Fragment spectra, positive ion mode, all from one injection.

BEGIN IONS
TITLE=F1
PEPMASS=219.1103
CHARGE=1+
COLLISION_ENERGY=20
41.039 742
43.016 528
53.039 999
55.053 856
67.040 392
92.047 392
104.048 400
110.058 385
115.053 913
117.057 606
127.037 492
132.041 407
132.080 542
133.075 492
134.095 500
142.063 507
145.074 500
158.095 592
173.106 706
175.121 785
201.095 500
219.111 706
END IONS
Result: The ion is C12H15N2O2+. This scan alone may not settle the call. Estimated probability 0.96. tR 5.6 min.
Assigned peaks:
- 41.039 C3H5+ (C9H10N2O2 lost)
- 53.039 C4H5+ (C8H10N2O2 lost)
- 55.053 C4H7+ (C8H8N2O2 lost)
- 104.048 C7H6N+ (C5H9NO2 lost)
- 115.053 C9H7+ (C3H8N2O2 lost)
- 117.057 C8H7N+•
- 132.080 C9H10N+ (C3H5NO2 lost)
- 133.075 C8H9N2+ (C4H6O2 lost)
- 134.095 C9H12N+ (C3H3NO2 lost)
- 158.095 C11H12N+ (CH3NO2 lost)
- 173.106 C11H13N2+ (CH2O2 lost)
- 175.121 C11H15N2+ (CO2 lost)
- 219.111 C12H15N2O2+ precursor

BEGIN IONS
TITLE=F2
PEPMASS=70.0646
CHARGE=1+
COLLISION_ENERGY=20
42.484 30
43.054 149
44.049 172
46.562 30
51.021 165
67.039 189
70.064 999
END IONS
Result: The ion is C4H8N+. Possibly formed in the source. tR 5.7 min.

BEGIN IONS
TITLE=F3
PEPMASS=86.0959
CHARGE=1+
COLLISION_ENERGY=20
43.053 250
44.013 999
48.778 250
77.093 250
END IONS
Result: The ion is C5H12N+. This scan alone may not settle the call. Some main peaks are unassigned, so the spectrum may be mixed. tR 5.6 min.

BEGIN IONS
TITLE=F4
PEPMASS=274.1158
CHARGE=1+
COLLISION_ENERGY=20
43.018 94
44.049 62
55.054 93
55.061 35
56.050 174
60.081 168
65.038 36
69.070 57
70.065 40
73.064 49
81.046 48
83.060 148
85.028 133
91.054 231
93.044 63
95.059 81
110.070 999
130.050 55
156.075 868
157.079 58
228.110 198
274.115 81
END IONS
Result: [M+H]+ of C14H15N3O3; best candidate, uncertain: O=C(Cc1ccccc1)NC(Cc1cnc[nH]1)C(=O)O. Estimated probability 0.50. tR 5.6 min.
Assigned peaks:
- 43.018 C2H3O+
- 44.049 C2H6N+
- 55.054 C4H7+
- 56.050 C3H6N+
- 60.081 C3H10N+
- 69.070 C5H9+
- 70.065 C4H8N+
- 73.064 C4H9O+
- 83.060 C4H7N2+ (C10H9NO3 lost)
- 85.028 C4H5O2+ (C10H11N3O lost)
- 91.054 C7H7+ (C7H9N3O3 lost)
- 93.044 C5H5N2+ (C9H11NO3 lost)
- 95.059 C5H7N2+ (C9H9NO3 lost)
- 110.070 C5H8N3+ (C9H8O3 lost)
- 130.050 C5H8NO3+ (C9H8N2 lost)
- 156.075 C6H10N3O2+ (C8H6O lost)
- 274.115 C14H16N3O3+ precursor
Structure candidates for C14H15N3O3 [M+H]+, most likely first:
- O=C(Cc1ccccc1)NC(Cc1cnc[nH]1)C(=O)O, p=0.50
- not listed, p=0.50

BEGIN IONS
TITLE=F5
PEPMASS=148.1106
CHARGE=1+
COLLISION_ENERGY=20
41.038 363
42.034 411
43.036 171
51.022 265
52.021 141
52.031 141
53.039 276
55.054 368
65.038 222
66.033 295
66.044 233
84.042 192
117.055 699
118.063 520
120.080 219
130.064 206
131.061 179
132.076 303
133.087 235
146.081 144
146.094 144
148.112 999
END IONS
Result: Tentative composition C10H14N+. Estimated probability 0.85. tR 5.6 min.
Assigned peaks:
- 41.038 C3H5+ (C7H9N lost)
- 42.034 C2H4N+ (C8H10 lost)
- 51.022 C4H3+ (C6H11N lost)
- 53.039 C4H5+ (C6H9N lost)
- 55.054 C4H7+ (C6H7N lost)
- 65.038 C5H5+ (C5H9N lost)
- 66.033 C4H4N+ (C6H10 lost)
- 118.063 C8H8N+ (C2H6 lost)
- 120.080 C8H10N+ (C2H4 lost)
- 148.112 C10H14N+ precursor
Structure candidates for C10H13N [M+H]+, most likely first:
- Actinidine, Cc1cncc2c1CCC2C, p=0.16
- N-methyl-1,2,3,4-tetrahydroquinoline, CN1CCCc2ccccc21, p=0.16
- 2-ethyl-6-[(E)-prop-1-enyl]pyridine, CC=Cc1cccc(CC)n1, p=0.06
- not listed, p=0.62

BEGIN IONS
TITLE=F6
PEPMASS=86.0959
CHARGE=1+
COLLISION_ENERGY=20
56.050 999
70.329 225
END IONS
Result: Ion C5H12N+, likely [M+H]+ of C5H11N; structure open. This scan alone may not settle the call. Estimated probability 0.82. tR 5.6 min.
Assigned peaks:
- 56.050 C3H6N+ (C2H6 lost)
Structure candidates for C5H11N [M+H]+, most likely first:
- 1-propylaziridine, CCCN1CC1, p=0.05
- 3-methylbutan-1-imine, CC(C)CC=N, p=0.04
- pentan-2-imine, CCCC(C)=N, p=0.04
- not listed, p=0.87

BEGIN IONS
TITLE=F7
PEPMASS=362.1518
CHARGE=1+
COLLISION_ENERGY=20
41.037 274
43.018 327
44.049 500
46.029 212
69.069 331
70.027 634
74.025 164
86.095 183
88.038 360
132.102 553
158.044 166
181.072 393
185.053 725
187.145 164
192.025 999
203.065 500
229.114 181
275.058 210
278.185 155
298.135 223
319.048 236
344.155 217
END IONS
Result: Tentative composition C14H24N3O8+. This scan alone may not settle the call. Estimated probability 0.78. tR 5.6 min.
Assigned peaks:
- 41.037 C3H5+
- 43.018 C2H3O+
- 44.049 C2H6N+
- 46.029 CH4NO+
- 69.069 C5H9+
- 88.038 C3H6NO2+
- 132.102 C6H14NO2+
- 158.044 C6H8NO4+
- 181.072 C9H11NO3+•
- 203.065 C7H11N2O5+ (C7H13NO3 lost)
Structure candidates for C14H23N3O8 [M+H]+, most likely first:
- Asp-Asp-Leu, CC(C)CC(NC(=O)C(CC(=O)O)NC(=O)C(N)CC(=O)O)C(=O)O, p=0.13
- Asp-Asp-Ile, CCC(C)C(NC(=O)C(CC(=O)O)NC(=O)C(N)CC(=O)O)C(=O)O, p=0.12
- not listed, p=0.75

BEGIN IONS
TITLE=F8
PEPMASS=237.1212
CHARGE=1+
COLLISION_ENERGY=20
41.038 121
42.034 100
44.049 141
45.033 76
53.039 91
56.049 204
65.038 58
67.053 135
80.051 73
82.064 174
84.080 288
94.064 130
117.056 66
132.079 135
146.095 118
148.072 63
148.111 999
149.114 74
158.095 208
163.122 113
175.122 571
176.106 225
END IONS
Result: The ion is C12H17N2O3+. Estimated probability 1.00. tR 5.6 min.
Assigned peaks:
- 41.038 C3H5+ (C9H12N2O3 lost)
- 42.034 C2H4N+ (C10H13NO3 lost)
- 44.049 C2H6N+ (C10H11NO3 lost)
- 45.033 C2H5O+ (C10H12N2O2 lost)
- 53.039 C4H5+ (C8H12N2O3 lost)
- 56.049 C3H6N+ (C9H11NO3 lost)
- 65.038 C5H5+ (C7H12N2O3 lost)
- 67.053 C5H7+ (C7H10N2O3 lost)
- 82.064 C5H8N+ (C7H9NO3 lost)
- 84.080 C5H10N+ (C7H7NO3 lost)
- 94.064 C6H8N+ (C6H9NO3 lost)
- 146.095 C10H12N+ (C2H5NO3 lost)
- 148.111 C10H14N+ (C2H3NO3 lost)
- 158.095 C11H12N+ (CH5NO3 lost)
- 163.122 C10H15N2+ (C2H2O3 lost)
- 175.122 C11H15N2+ (CH2O3 lost)
- 176.106 C11H14NO+ (CH3NO2 lost)
Structure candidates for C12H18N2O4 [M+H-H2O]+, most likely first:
- pyrraline, NC(CCCCn1c(C=O)ccc1CO)C(=O)O, p=0.25
- not listed, p=0.75

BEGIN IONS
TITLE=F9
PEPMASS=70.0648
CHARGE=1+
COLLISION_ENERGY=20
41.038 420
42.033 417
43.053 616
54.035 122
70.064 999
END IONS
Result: Ion C4H8N+, likely [M+H]+ of C4H7N; structure open. Estimated probability 0.95. tR 5.7 min.
Assigned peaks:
- 41.038 C3H5+ (CH3N lost)
- 42.033 C2H4N+ (C2H4 lost)
- 43.053 C3H7+ (HCN lost)
- 70.064 C4H8N+ precursor
Structure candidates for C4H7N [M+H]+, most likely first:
- Butyronitrile, CCCC#N, p=0.09
- 1-Pyrroline, C1=NCCC1, p=0.04
- not listed, p=0.87

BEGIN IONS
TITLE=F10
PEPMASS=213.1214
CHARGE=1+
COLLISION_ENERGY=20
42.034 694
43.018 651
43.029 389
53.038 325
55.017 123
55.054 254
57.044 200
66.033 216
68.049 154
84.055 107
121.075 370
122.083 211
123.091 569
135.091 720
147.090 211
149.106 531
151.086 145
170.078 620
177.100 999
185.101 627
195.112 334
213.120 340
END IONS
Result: Ion C10H17N2O3+, likely [M+H]+ of C10H16N2O3; structure open. Estimated probability 0.78. tR 5.6 min.
Assigned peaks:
- 42.034 C2H4N+ (C8H13NO3 lost)
- 43.018 C2H3O+ (C8H14N2O2 lost)
- 53.038 C4H5+ (C6H12N2O3 lost)
- 55.017 C3H3O+ (C7H14N2O2 lost)
- 55.054 C4H7+ (C6H10N2O3 lost)
- 57.044 C2H5N2+ (C8H12O3 lost)
- 66.033 C4H4N+ (C6H13NO3 lost)
- 68.049 C4H6N+ (C6H11NO3 lost)
- 121.075 C7H9N2+ (C3H8O3 lost)
- 122.083 C7H10N2+•
- 123.091 C7H11N2+ (C3H6O3 lost)
- 135.091 C8H11N2+ (C2H6O3 lost)
- 147.090 C9H11N2+ (CH6O3 lost)
- 149.106 C9H13N2+ (CH2O2 + H2O lost)
- 151.086 C8H11N2O+ (C2H6O2 lost)
- 177.100 C10H13N2O+ (2 H2O lost)
- 195.112 C10H15N2O2+ (H2O lost)
- 213.120 C10H17N2O3+ precursor

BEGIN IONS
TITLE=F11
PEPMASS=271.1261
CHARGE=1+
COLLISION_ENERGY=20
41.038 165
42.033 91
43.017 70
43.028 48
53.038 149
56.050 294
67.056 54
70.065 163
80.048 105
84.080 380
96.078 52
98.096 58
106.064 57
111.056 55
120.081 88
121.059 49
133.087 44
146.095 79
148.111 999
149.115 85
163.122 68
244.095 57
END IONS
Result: Tentative composition C12H19N2O5+. Another ion of the same compound would help confirm this. Estimated probability 0.80. tR 5.6 min.
Assigned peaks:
- 41.038 C3H5+
- 42.033 C2H4N+
- 43.017 C2H3O+
- 53.038 C4H5+
- 56.050 C3H6N+
- 70.065 C4H8N+
- 84.080 C5H10N+ (C7H9NO5 lost)
- 98.096 C6H12N+ (C6H7NO5 lost)
- 106.064 C7H8N+ (C5H11NO5 lost)
- 120.081 C8H10N+ (C4H9NO5 lost)
- 121.059 C3H9N2O3+ (C9H10O2 lost)
- 146.095 C10H12N+ (C2H7NO5 lost)
- 148.111 C10H14N+ (C2H5NO5 lost)
- 163.122 C10H15N2+ (C2H4O5 lost)

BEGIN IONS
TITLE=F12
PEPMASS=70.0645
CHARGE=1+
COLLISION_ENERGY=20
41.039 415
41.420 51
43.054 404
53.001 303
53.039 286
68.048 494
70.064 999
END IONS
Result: The ion is C4H8N+. Possibly formed in the source. tR 5.7 min.

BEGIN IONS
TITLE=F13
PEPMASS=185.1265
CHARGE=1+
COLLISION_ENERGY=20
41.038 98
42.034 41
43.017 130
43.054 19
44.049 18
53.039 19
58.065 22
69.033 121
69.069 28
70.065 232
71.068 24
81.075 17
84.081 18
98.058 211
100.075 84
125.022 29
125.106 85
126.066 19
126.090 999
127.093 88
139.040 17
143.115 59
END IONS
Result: [M+H]+ of C9H16N2O2; best candidate, uncertain: N-[3-(2-oxopyrrolidin-1-yl)propyl]acetamide, CC(=O)NCCCN1CCCC1=O. Likely class: Pyrrolidines. Estimated probability 0.62. tR 5.7 min.
Assigned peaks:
- 41.038 C3H5+ (C6H12N2O2 lost)
- 42.034 C2H4N+ (C7H13NO2 lost)
- 43.017 C2H3O+ (C7H14N2O lost)
- 69.033 C4H5O+ (C5H12N2O lost)
- 70.065 C4H8N+ (C5H9NO2 lost)
- 100.075 C5H10NO+ (C4H7NO lost)
- 125.106 C7H13N2+ (C2H4O2 lost)
- 126.090 C7H12NO+ (C2H5NO lost)
Structure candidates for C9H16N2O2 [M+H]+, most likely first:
- N-[3-(2-oxopyrrolidin-1-yl)propyl]acetamide, CC(=O)NCCCN1CCCC1=O, p=0.62
- 1-[3-(ethenoxyamino)propyl]pyrrolidin-2-one, C=CONCCCN1CCCC1=O, p=0.03
- not listed, p=0.35

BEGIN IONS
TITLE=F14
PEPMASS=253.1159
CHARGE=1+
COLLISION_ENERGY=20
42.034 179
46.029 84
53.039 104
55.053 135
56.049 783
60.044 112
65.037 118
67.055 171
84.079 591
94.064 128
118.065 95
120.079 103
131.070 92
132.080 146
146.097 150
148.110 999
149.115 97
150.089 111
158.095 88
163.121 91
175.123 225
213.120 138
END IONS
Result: Ion C12H17N2O4+, likely [M+H]+ of C12H16N2O4; structure open. Estimated probability 0.81. tR 5.6 min.
Assigned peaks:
- 42.034 C2H4N+
- 46.029 CH4NO+
- 53.039 C4H5+
- 55.053 C4H7+ (C8H10N2O4 lost)
- 56.049 C3H6N+ (C9H11NO4 lost)
- 60.044 C2H6NO+ (C10H11NO3 lost)
- 65.037 C5H5+ (C7H12N2O4 lost)
- 67.055 C5H7+ (C7H10N2O4 lost)
- 84.079 C5H10N+ (C7H7NO4 lost)
- 94.064 C6H8N+ (C6H9NO4 lost)
- 118.065 C8H8N+ (C4H9NO4 lost)
- 120.079 C8H10N+ (C4H7NO4 lost)
- 132.080 C9H10N+ (C3H7NO4 lost)
- 148.110 C10H14N+ (C2H3NO4 lost)
- 158.095 C11H12N+ (CH5NO4 lost)
- 163.121 C10H15N2+ (C2H2O4 lost)
- 175.123 C11H15N2+ (CH2O4 lost)

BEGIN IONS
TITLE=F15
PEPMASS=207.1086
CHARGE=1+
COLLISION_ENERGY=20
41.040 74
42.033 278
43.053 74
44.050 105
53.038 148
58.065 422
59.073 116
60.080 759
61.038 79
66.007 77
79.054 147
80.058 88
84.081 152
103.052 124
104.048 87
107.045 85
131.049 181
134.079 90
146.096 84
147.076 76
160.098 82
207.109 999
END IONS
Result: [M+Na]+ of C9H16N2O2; best candidate, uncertain: N-[3-(2-oxopyrrolidin-1-yl)propyl]acetamide, CC(=O)NCCCN1CCCC1=O. Another ion of the same compound would help confirm this. Estimated probability 0.58. tR 5.7 min.
Assigned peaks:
- 42.033 C2H4N+ (C7H12NNaO2 lost)
- 53.038 C4H5+ (C5H11N2NaO2 lost)
- 58.065 C3H8N+ (C6H8NNaO2 lost)
- 60.080 C3H10N+ (C6H6NNaO2 lost)
- 79.054 C6H7+ (C3H9N2NaO2 lost)
- 84.081 C5H10N+ (C4H6NNaO2 lost)
- 104.048 C7H6N+ (C2H10NNaO2 lost)
- 107.045 C5H8NaO+ (C4H8N2O lost)
- 147.076 C8H12NaO+ (CH4N2O lost)
- 207.109 C9H16N2NaO2+ precursor

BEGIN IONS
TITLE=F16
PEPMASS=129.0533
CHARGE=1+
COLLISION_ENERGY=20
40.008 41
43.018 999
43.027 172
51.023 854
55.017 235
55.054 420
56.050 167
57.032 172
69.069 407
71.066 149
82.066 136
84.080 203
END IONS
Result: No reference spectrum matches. No formula scored well. Precursor loses C2H2O3 to 55.054. Small ions: 69.069 C5H9+, 55.054 C4H7+, 55.017 C3H3O+, 51.023 C4H3+, 43.018 C2H3O+. tR 5.7 min.

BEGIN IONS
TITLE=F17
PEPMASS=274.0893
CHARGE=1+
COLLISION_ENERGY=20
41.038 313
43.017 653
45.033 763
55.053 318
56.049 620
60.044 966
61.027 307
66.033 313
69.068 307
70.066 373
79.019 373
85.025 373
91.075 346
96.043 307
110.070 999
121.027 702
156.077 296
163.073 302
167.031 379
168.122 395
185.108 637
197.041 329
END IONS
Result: Tentative composition C11H16NO7+. tR 5.7 min.

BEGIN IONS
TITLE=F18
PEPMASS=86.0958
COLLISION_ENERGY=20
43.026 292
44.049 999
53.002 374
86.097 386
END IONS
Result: Tentative composition C5H12N+. This scan alone may not settle the call. Estimated probability 0.89. tR 5.6 min.
Assigned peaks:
- 44.049 C2H6N+ (C3H6 lost)
Structure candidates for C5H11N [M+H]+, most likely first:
- Piperidine, C1CCNCC1, p=0.30
- not listed, p=0.70

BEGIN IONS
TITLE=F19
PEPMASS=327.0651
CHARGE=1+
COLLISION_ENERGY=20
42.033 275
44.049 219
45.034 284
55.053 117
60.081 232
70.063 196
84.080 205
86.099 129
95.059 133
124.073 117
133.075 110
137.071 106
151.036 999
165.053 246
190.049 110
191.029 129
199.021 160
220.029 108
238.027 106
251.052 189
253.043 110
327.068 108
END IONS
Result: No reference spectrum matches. No formula scored well. Precursor loses C6H8O6 to 151.036. Small ions: 133.075 C8H9N2+, 95.059 C5H7N2+, 84.080 C5H10N+, 55.053 C4H7+, 44.049 C2H6N+, 42.033 C2H4N+. tR 5.7 min.

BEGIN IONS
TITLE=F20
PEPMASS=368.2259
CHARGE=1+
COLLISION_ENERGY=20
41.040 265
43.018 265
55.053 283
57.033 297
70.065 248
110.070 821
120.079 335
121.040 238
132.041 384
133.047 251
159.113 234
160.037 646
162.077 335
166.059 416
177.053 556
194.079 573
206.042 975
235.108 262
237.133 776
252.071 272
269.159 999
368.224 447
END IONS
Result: Tentative composition C17H30N5O4+. The call may need more than this one scan. Estimated probability 0.58. tR 5.6 min.
Assigned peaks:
- 43.018 C2H3O+
- 57.033 C3H5O+
- 70.065 C4H8N+
- 110.070 C5H8N3+
- 120.079 C8H10N+
- 166.059 C7H8N3O2+
- 177.053 C10H9O3+ (C7H21N5O lost)
- 194.079 C10H12NO3+ (C7H18N4O lost)
- 235.108 C15H13N3+•
- 237.133 C11H17N4O2+ (C6H13NO2 lost)
- 269.159 C12H21N4O3+ (C5H9NO lost)
- 368.224 C17H30N5O4+ precursor

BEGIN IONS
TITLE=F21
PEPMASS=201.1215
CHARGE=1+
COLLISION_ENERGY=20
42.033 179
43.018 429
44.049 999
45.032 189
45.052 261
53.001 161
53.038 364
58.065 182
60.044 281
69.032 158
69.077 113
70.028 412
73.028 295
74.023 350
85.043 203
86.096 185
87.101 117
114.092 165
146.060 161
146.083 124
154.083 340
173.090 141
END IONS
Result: Tentative composition C9H17N2O3+. Estimated probability 0.87. tR 5.6 min.
Assigned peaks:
- 42.033 C2H4N+ (C7H13NO3 lost)
- 43.018 C2H3O+ (C7H14N2O2 lost)
- 44.049 C2H6N+ (C7H11NO3 lost)
- 53.001 C3HO+ (C6H16N2O2 lost)
- 53.038 C4H5+ (C5H12N2O3 lost)
- 58.065 C3H8N+ (C6H9NO3 lost)
- 60.044 C2H6NO+ (C7H11NO2 lost)
- 69.032 C4H5O+ (C5H12N2O2 lost)
- 70.028 C3H4NO+ (C6H13NO2 lost)
- 73.028 C3H5O2+ (C6H12N2O lost)
- 74.023 C2H4NO2+ (C7H13NO lost)
- 86.096 C5H12N+ (C4H5NO3 lost)
- 146.083 C9H10N2+•

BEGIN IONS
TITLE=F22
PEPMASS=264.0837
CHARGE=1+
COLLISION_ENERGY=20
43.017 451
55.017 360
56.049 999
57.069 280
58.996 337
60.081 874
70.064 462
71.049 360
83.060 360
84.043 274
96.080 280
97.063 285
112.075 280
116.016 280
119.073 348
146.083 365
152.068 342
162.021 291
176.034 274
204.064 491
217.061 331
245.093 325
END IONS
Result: Tentative composition C13H14NO5+. Another ion of the same compound would help confirm this. tR 5.6 min.

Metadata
Organism or sample type: Homo sapiens
Acquired on: Bruker TIMS tof MS
Extract: FASP residue (concentrate)
Material: urine
Run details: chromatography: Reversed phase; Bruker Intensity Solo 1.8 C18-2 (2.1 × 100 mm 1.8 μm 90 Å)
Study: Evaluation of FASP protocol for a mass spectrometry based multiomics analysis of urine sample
